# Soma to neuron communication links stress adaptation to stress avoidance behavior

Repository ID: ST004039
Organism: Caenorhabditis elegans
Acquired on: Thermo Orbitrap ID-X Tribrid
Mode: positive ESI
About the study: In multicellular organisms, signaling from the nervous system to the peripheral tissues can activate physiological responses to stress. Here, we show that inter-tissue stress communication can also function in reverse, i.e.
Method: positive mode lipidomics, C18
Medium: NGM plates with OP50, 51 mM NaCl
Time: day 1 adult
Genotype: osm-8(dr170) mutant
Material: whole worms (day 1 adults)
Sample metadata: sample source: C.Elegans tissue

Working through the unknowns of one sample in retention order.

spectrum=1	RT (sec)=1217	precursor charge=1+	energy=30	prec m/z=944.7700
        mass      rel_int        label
    105.0695        0.320      C8H9+
    107.0851        0.293     C8H11+
    109.1008        0.253     C8H13+
    117.0698        0.328      C9H9+
    119.0853        0.374     C9H11+
    121.1010        0.411     C9H13+
    131.0855        0.441    C10H11+
    133.1014        0.312    C10H13+
    135.1169        0.222    C10H15+
    143.0854        0.122    C11H11+
    145.1008        0.258    C11H13+
    149.1328        0.148    C11H17+
    159.1167        0.312    C12H15+
    161.1321        0.277    C12H17+
    171.1172        0.120    C13H15+
    173.1325        0.190    C13H17+
    175.1480        0.125    C13H19+
    185.1324        0.120    C14H17+
    187.1486        0.138    C14H19+
    201.1637        0.464    C15H21+
    265.2529        0.116   C18H33O+
    267.2114        0.200
    285.2219        0.117
    339.2878        0.359  C21H39O3+
    361.2741        0.142  C23H37O3+
    623.4985        0.221
    625.5185        1.000  C41H69O4+
    645.4860        0.217  C43H65O4+
Call: Tentative composition C61H102NO6+.

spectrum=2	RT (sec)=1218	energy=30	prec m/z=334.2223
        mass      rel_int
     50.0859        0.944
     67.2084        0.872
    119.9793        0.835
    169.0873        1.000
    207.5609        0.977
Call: Tentative composition C16H32NO6+. Another ion of the same compound would help confirm this. Some main peaks are unassigned, so the spectrum may be mixed. The spectrum may be mixed.

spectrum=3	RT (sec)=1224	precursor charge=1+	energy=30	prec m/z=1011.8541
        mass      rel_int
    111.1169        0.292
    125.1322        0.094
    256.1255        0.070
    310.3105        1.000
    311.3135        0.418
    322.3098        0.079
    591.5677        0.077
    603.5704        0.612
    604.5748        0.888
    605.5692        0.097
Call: Fragments with one fitting formula: 125.1322 C9H17+, 111.1169 C8H15+. No confident formula. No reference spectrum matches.

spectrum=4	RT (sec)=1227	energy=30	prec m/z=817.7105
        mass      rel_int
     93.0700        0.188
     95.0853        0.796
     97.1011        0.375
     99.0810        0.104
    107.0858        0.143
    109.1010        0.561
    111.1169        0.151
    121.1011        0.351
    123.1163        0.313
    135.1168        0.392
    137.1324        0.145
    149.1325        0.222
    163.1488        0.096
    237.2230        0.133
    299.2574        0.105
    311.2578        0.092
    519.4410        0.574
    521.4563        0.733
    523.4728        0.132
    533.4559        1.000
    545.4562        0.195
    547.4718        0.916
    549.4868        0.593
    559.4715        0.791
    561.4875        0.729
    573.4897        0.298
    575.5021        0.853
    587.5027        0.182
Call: Tentative composition C51H94NO6+.

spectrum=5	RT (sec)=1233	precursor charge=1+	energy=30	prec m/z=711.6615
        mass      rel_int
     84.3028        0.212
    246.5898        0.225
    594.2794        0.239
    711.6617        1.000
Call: The ion is C46H88NaO3+. Another ion of the same compound would help confirm this. The spectrum may be mixed.

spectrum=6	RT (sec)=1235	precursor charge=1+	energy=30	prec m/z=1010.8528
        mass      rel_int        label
    109.1013        0.198     C8H13+
    111.0807        0.110    C7H11O+
    111.1172        0.137     C8H15+
    121.1013        0.127     C9H13+
    135.1170        0.239    C10H15+
    265.2514        0.124   C18H33O+
    286.7673        0.103
    301.1183        0.113
    307.3011        0.342
    310.3110        1.000
    321.3153        0.284   C22H41O+
    324.3249        0.688  C21H42NO+
    573.6046        0.126
    574.5927        0.269  C39H76NO+
    603.5714        0.314  C40H75O3+
    637.4760        0.115
    672.5688        0.366 C39H79NO5P+
Call: Tentative composition C60H117NO8P+. A better scan would help confirm this. (p = 0.70).
Candidates for C60H116NO8P [M+H]+, with the chance of each: CCCCCC=CCC=CCCCCCCCCOCC(COP(=O)(O)OCCNC(=O)CCCCCCCCCCCCCCCCC)OC(=O)CCCCCCCCCCCCCCCCCC (0.11); CCCCCCCCC=CCCCCCCCCCCC=COCC(COP(=O)(O)OCCNC(=O)CCCCCCCCCCCCCCCCC)OC(=O)CCCCCCCCCCCCCC (0.05); none of these (0.84)

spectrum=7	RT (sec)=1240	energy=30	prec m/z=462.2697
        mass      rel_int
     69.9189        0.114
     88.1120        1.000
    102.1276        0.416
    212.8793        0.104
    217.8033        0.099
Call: Fragments with one fitting formula: 102.1276 C6H16N+, 88.1120 C5H14N+. Ranked ion formulas (unconfirmed): C22H40NO9+ (score 0.46, explains 63%). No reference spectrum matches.

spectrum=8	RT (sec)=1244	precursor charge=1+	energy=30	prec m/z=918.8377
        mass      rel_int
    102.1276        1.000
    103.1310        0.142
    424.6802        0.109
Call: Tentative composition C58H110NO6+. What was isolated is the M+2 isotope of that ion. (p = 0.85)

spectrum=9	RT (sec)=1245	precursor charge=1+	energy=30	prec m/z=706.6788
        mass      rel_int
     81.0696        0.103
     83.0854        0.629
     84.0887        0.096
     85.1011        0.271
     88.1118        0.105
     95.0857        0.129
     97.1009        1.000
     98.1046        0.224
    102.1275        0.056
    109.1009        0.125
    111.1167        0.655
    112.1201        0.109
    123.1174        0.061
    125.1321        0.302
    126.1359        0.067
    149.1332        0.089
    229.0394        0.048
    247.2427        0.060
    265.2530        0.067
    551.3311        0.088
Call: Fragments with one fitting formula: 125.1321 C9H17+, 111.1167 C8H15+, 109.1009 C8H13+, 102.1275 C6H16N+, 97.1009 C7H13+, 95.0857 C7H11+, 88.1118 C5H14N+, 85.1011 C6H13+, 83.0854 C6H11+, 81.0696 C6H9+. No confident formula. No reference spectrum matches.

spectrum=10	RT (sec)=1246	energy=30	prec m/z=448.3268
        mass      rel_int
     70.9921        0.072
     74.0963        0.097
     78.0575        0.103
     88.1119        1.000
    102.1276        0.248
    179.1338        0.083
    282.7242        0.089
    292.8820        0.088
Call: Fragments with one fitting formula: 102.1276 C6H16N+, 88.1119 C5H14N+, 74.0963 C4H12N+. Ranked ion formulas (unconfirmed): C23H46NO7+ (score 0.41, explains 55%). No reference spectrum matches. The spectrum may be mixed.

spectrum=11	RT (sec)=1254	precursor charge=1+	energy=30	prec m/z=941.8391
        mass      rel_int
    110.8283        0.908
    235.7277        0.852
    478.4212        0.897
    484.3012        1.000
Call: Tentative composition C60H110NO6+. What was isolated is the M+1 isotope of that ion.

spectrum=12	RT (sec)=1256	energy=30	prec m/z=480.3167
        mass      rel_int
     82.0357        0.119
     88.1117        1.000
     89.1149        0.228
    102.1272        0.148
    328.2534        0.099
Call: Fragments with one fitting formula: 102.1272 C6H16N+, 88.1117 C5H14N+. Ranked ion formulas (unconfirmed): C23H46NO9+ (score 0.33, explains 55%). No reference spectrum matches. The spectrum may be mixed.

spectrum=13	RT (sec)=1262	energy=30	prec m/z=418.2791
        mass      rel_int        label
     54.9969        0.205
     76.0173        0.188
     88.1118        1.000    C5H14N+
    102.1275        0.389    C6H16N+
    254.8094        0.234
Call: Tentative composition C21H40NO7+. A better scan would help confirm this. (p = 0.81)

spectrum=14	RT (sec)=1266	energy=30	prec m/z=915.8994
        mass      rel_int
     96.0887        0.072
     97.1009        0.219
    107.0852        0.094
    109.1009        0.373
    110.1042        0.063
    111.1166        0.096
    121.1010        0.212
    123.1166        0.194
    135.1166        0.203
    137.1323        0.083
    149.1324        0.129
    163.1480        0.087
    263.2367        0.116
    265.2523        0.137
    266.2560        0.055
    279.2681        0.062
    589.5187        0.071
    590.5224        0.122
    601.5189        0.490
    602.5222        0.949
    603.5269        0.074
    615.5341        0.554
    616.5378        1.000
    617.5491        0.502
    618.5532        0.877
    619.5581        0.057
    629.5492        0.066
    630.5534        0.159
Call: Fragments with one fitting formula: 163.1480 C12H19+, 149.1324 C11H17+, 137.1323 C10H17+, 135.1166 C10H15+, 123.1166 C9H15+, 121.1010 C9H13+, 111.1166 C8H15+, 109.1009 C8H13+, 107.0852 C8H11+, 97.1009 C7H13+. No confident formula. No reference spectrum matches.

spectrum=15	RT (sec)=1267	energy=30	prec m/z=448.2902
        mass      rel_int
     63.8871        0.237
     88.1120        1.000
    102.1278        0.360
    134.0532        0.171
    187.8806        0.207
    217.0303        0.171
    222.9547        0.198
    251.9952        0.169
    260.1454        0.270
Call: Fragments with one fitting formula: 102.1278 C6H16N+, 88.1120 C5H14N+. No confident formula. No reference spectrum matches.
